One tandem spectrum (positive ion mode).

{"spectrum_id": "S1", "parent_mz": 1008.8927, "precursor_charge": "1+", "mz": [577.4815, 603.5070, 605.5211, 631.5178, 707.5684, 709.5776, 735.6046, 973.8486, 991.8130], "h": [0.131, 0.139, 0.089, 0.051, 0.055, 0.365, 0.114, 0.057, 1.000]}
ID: Best ion formula, uncertain: C65H118NO6+. A better scan would help confirm this. Some main peaks are unassigned, so the spectrum may be mixed. RT = 28.6 min

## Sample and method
Sample origin: Homo sapiens
MS platform: LTQ Orbitrap Velos
Strain: Huh7 cell line
Material: cultured cells (lipid extract)
Method: positive ion mode lipidomics, LC-MS/MS
Time: 48 h post infection
Treatment: mock infection
Title: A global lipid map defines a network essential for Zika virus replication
